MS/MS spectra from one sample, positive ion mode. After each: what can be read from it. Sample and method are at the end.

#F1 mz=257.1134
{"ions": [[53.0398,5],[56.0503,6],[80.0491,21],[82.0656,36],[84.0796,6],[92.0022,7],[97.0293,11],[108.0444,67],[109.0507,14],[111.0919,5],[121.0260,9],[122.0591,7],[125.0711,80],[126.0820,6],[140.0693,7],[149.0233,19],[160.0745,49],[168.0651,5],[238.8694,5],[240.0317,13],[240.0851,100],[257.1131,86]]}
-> Tentatively 1-(beta-Ribofuranosyl)-1,4-dihydronicotinamide, NC(=O)C1=CN(C2OC(CO)C(O)C2O)C=CC1 (C11H16N2O5, [M+H]+). Estimated probability 0.53.
Ranked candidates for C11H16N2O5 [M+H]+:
- 1-(beta-Ribofuranosyl)-1,4-dihydronicotinamide, NC(=O)C1=CN(C2OC(CO)C(O)C2O)C=CC1: 0.53
- NC(=O)C1=CN(C2(O)COC(CO)C2O)C=CC1: 0.03
- none of these: 0.44
Assigned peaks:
- 56.0503 C3H6N+
- 80.0491 C5H6N+
- 82.0656 C5H8N+
- 84.0796 C5H10N+
- 97.0293 C5H5O2+
- 108.0444 C6H6NO+
- 111.0919 C6H11N2+
- 122.0591 C7H8NO+
- 125.0711 C6H9N2O+
- 140.0693 C7H10NO2+
- 149.0233 C8H5O3+
- 160.0745 C10H10NO+ loss of CH7NO4
- 168.0651 C8H10NO3+ loss of C3H7NO2
- 240.0851 C11H14NO5+ loss of NH3
- 257.1131 C11H17N2O5+ precursor

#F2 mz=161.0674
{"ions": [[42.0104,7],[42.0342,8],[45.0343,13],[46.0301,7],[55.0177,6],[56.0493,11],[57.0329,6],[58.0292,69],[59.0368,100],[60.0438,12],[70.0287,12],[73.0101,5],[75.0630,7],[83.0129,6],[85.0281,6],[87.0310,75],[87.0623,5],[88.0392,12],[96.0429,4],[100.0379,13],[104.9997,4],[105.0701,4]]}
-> Fragments with one fitting formula: 88.0392 C3H6NO2+, 85.0281 C4H5O2+, 70.0287 C3H4NO+, 60.0438 C2H6NO+, 58.0292 C2H4NO+, 57.0329 C3H5O+, 56.0493 C3H6N+, 55.0177 C3H3O+, 45.0343 C2H5O+, 42.0342 C2H4N+. Formula candidates: C4H9N4O3+, score 0.26. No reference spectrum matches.

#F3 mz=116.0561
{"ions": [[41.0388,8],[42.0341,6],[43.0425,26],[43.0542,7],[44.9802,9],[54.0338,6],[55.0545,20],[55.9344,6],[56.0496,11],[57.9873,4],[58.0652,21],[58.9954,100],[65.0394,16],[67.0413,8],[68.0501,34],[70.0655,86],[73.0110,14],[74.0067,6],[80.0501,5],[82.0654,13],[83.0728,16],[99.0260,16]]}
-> Fragments with one fitting formula: 58.0652 C3H8N+, 54.0338 C3H4N+, 43.0542 C3H7+. Formula: undetermined. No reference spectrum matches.

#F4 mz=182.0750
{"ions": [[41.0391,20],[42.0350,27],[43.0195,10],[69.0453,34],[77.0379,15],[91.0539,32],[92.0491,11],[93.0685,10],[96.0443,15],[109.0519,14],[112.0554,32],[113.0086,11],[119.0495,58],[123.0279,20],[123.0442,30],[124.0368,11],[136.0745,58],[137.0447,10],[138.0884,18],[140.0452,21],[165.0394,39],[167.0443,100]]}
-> Fragments with one fitting formula: 92.0491 C6H6N+, 91.0539 C7H7+, 69.0453 C3H5N2+, 42.0350 C2H4N+, 41.0391 C3H5+. Possible markers: 91.0539 (benzyl or tropylium). Formula: undetermined. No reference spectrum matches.

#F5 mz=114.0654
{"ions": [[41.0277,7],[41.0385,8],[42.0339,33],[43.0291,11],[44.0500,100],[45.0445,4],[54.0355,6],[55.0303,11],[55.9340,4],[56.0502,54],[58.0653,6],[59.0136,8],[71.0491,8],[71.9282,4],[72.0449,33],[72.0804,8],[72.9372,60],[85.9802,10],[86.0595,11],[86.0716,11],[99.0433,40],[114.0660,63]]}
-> C4H8N3O+; most likely C4H7N3O as [M+H]+. No structure assigned. Estimated probability 0.80.
Assigned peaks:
- 41.0385 C3H5+ loss of CH3N3O
- 42.0339 C2H4N+ loss of C2H4N2O
- 44.0500 C2H6N+ loss of C2H2N2O
- 56.0502 C3H6N+ loss of CH2N2O
- 58.0653 C3H8N+ loss of CN2O
- 72.0449 C3H6NO+ loss of CH2N2
- 86.0716 C3H8N3+ loss of CO
- 114.0660 C4H8N3O+ precursor

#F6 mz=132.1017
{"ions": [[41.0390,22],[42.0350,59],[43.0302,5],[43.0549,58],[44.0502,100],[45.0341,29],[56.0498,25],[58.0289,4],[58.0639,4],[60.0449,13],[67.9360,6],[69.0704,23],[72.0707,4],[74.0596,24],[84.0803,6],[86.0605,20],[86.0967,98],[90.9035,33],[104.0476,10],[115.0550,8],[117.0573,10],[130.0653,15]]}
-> Likely Leucine, CC(C)CC(N)C(=O)O or a close isomer (C6H13NO2, [M+H]+). Estimated probability 0.74.
Ranked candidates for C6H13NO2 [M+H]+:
- Leucine, CC(C)CC(N)C(=O)O: 0.74
- none of these: 0.26
Assigned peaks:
- 41.0390 C3H5+ loss of C3H9NO2
- 43.0549 C3H7+ loss of C3H7NO2
- 44.0502 C2H6N+ loss of C4H8O2
- 45.0341 C2H5O+ loss of C4H9NO
- 56.0498 C3H6N+ loss of C3H8O2
- 58.0289 C2H4NO+ loss of C4H10O
- 58.0639 C3H8N+ loss of C3H6O2
- 60.0449 C2H6NO+ loss of C4H8O
- 69.0704 C5H9+ loss of CH5NO2
- 74.0596 C3H8NO+ loss of C3H6O
- 84.0803 C5H10N+ loss of CH4O2
- 86.0605 C4H8NO+ loss of C2H6O
- 86.0967 C5H12N+ loss of CH2O2

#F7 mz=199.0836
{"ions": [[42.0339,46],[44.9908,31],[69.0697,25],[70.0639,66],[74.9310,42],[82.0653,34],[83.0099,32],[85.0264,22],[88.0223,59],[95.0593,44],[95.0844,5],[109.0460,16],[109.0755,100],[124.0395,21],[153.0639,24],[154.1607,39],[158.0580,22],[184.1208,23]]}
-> Fragments with one fitting formula: 109.0755 C6H9N2+, 82.0653 C5H8N+, 70.0639 C4H8N+, 69.0697 C5H9+, 42.0339 C2H4N+. Possible markers: 70.0639 (proline immonium). Formula: undetermined. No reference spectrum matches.

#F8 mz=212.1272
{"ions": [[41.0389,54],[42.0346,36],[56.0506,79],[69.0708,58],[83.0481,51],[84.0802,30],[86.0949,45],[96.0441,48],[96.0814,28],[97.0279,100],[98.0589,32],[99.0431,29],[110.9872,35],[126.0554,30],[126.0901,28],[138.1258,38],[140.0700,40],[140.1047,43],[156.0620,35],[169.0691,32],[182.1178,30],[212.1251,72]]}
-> Precursor loses C2H2O3 to 138.1258. Fragments with one fitting formula: 126.0554 C6H8NO2+, 96.0814 C6H10N+, 84.0802 C5H10N+, 69.0708 C5H9+, 56.0506 C3H6N+, 42.0346 C2H4N+, 41.0389 C3H5+. Possible markers: 84.0802 (lysine or pipecolate immonium). Formula candidates: C11H18NO3+, score 0.36. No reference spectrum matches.

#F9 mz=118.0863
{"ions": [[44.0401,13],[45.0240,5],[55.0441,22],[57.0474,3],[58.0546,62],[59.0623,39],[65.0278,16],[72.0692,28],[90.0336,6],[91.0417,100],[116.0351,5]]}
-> Ion formula C5H12NO2+; adduct and structure open. Some main peaks are unassigned, so the spectrum may be mixed.

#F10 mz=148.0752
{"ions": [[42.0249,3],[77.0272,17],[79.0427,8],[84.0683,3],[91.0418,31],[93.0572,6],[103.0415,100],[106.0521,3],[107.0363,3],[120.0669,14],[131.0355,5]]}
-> Formula candidates: C9H10NO+, score 0.93. The first would be C9H9NO as [M+H]+. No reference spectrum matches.

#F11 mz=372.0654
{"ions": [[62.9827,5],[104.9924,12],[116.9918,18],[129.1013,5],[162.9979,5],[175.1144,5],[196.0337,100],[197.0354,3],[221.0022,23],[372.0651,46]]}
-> Precursor loses C6H8O6 to 196.0337. Formula candidates: C15H19NO6PS+, score 0.24. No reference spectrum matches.

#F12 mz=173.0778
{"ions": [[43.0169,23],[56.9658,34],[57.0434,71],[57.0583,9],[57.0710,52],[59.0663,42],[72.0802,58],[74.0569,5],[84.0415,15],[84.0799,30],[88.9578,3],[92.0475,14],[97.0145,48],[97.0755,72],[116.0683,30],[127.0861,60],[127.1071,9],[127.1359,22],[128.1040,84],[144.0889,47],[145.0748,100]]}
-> Fragments with one fitting formula: 97.0755 C5H9N2+, 57.0710 C4H9+, 57.0434 C2H5N2+. Formula: undetermined. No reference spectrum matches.

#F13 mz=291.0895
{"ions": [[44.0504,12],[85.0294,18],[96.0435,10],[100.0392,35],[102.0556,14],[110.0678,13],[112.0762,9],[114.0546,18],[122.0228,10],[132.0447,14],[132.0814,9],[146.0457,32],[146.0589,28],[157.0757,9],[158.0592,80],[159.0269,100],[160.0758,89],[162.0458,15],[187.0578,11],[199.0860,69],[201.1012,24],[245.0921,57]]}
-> Precursor loses C5H7NO3 to 162.0458. Fragments with one fitting formula: 132.0814 C9H10N+, 112.0762 C6H10NO+, 100.0392 C4H6NO2+, 85.0294 C4H5O2+, 44.0504 C2H6N+. Formula: undetermined. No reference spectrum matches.

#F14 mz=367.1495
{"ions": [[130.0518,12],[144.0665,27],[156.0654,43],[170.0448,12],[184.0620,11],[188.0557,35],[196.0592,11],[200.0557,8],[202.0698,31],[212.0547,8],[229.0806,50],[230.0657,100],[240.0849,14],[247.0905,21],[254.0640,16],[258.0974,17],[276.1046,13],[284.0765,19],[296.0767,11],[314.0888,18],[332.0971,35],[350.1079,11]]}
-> Formula candidates: C17H23N2O7+, score 0.40. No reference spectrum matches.

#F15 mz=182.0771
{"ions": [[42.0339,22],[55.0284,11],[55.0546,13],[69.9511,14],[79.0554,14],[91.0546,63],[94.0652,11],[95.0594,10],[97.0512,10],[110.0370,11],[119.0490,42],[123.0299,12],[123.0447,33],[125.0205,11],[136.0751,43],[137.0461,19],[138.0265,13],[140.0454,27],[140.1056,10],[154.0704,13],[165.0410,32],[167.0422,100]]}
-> Fragments with one fitting formula: 42.0339 C2H4N+. Formula: undetermined. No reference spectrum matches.

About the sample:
Organism or sample type: Homo sapiens
Instrument: 6545 Q-TOF LC/MS
Study: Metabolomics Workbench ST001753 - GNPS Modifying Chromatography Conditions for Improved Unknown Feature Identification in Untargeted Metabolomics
Keywords: GNPS
